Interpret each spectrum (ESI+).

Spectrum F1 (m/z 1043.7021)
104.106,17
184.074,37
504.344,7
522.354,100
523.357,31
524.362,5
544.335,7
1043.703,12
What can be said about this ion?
Ion formula C52H105N2O14P2+; adduct and structure open. Much of the strong signal is not assigned to this ion. Elutes at 3.8 min.

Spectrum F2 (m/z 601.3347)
80.060,4
95.084,6 "C7H11+"
98.984,8 "H4O4P+"
109.028,5 "C6H5O2+"
109.098,5
110.100,3
123.116,6 "C9H15+"
127.116,3
141.020,4
155.011,28
161.073,3
163.002,3
165.055,5 "C9H9O3+"
173.022,12
245.189,3
249.256,4
262.042,4
267.189,3
267.271,6 "C18H35O+"
268.271,3
285.279,3
315.202,3
317.062,5
335.069,7
341.304,100 "C21H41O3+"
342.308,21
343.310,4
409.341,3
421.276,5 "C21H41O8+ loss of C6H13O4P"
427.353,9
428.366,3
429.319,4 "C24H45O6+ loss of C3H9O6P"
463.265,3
Which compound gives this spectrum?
Likely the lipid LPI 18:0 (C27H53O12P, [M+H]+). Elutes at 4.1 min.

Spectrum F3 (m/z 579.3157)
91.055,26 "C7H7+"
119.087,28 "C9H11+"
121.102,25 "C9H13+"
131.085,62 "C10H11+"
141.018,81 "C6H5O4+"
142.020,23
145.102,34 "C11H13+"
147.120,49
157.102,36 "C12H13+"
159.117,31 "C12H15+"
169.102,35 "C13H13+"
171.117,29 "C13H15+"
173.132,26 "C13H17+"
175.113,28 "C12H15O+"
175.147,40 "C13H19+"
181.100,34 "C14H13+"
183.117,22 "C14H15+"
185.135,27
187.111,24 "C13H15O+"
187.147,30 "C14H19+"
189.129,39 "C13H17O+"
199.152,31
201.126,23 "C14H17O+"
209.130,25
211.147,28 "C16H19+"
213.164,30 "C16H21+"
215.181,49 "C16H23+"
223.150,28 "C17H19+"
227.181,34 "C17H23+"
269.224,48 "C20H29+"
283.203,26 "C20H27O+"
293.224,32 "C22H29+"
311.237,100 "C22H31O+"
312.239,33
403.283,94 "C25H39O4+ loss of C6H8O6"
404.286,34
What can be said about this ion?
Ion formula probably C31H47O10+. A better scan would help confirm this. Elutes at 3.8 min.

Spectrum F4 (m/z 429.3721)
109.100,5 "C8H13+"
137.096,15 "C9H13O+"
165.092,100 "C10H13O2+"
166.094,13
179.113,4
190.104,3
205.120,6
Identity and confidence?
Ion formula probably C29H49O2+. A better scan would help confirm this. Elutes at 3.7 min.

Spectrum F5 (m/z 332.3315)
91.054,57 "C7H7+"
92.056,7
115.055,3
240.268,100 "C16H34N+ loss of C7H8"
241.270,18
332.330,54 "precursor"
Best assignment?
Ion formula C23H42N+; adduct and structure open. Likely class: Benzene and substituted derivatives. A better scan would help confirm this. Elutes at 4.1 min.

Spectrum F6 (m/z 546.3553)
104.109,20 "C5H14NO+"
124.999,5 "C2H6O4P+"
146.982,13 "C4H4O4P+"
165.095,5
184.075,100
185.080,7
205.196,3
217.161,3
339.292,9 "C21H39O3+"
340.294,3
485.266,4
528.349,4 "C28H51NO6P+ loss of H2O"
544.337,4
546.353,7 "precursor"
What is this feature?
Tentatively the lipid LPC 20:3 (C28H52NO7P, [M+H]+). Elutes at 3.7 min.

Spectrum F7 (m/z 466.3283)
81.071,6 "C6H9+"
84.079,9
94.076,6
95.087,8 "C7H11+"
98.985,8 "H4O4P+"
109.098,14
112.998,6 "CH6O4P+"
119.081,6
120.077,6
121.067,6
123.096,10
124.983,7
136.014,6
151.149,7 "C11H19+"
155.011,17 "C3H8O5P+"
173.023,7
184.075,8
205.085,7 "C12H13O3+"
205.160,8 "C14H21O+"
215.267,6
253.201,7
292.258,19
292.299,100 "C20H38N+ loss of C3H11O6P"
293.303,44
295.319,8
296.295,19 "C19H38NO+ loss of C4H11O5P"
301.284,7
303.237,7
310.312,38 "C20H40NO+ loss of C3H9O5P"
311.314,19
312.314,6
327.290,37 "C20H39O3+ loss of C3H10NO3P"
328.295,12
389.318,7 "C22H46O3P+ loss of CH3NO3"
390.277,18 "C20H41NO4P+ loss of C3H8O2"
408.213,7
Identity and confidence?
Tentatively the lipid LPE O-18:1 (C23H48NO6P, [M+H]+). Elutes at 3.9 min.

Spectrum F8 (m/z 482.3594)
86.095,9 "C5H12N+"
95.085,4 "C7H11+"
98.984,5 "H4O4P+"
104.107,63 "C5H14NO+"
105.111,5
109.101,4
121.104,3
125.000,19 "C2H6O4P+"
127.004,4
155.011,8 "C3H8O5P+"
173.024,5
181.026,7 "C5H10O5P+"
184.074,100
185.078,10
240.105,3
247.238,3
308.297,8
309.296,5
313.274,41 "C19H37O3+ loss of C5H16NO3P"
314.277,5
339.289,25 "C21H39O3+ loss of C3H14NO3P"
340.290,8
482.361,20 "precursor"
Best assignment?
Likely the lipid LPC O-16:0 (C24H52NO6P, [M+H]+). Elutes at 3.8 min.

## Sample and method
Organism: Mus musculus
Acquired on: impact
Study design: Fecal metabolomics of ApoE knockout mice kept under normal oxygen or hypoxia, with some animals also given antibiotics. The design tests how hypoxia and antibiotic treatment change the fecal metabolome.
Genotype: ApoE knockout
Material: feces
Project: ApoE-Knockout Mice Hypoxia Antibiotics
Keywords: Fecal, Mouse, Hypoxia
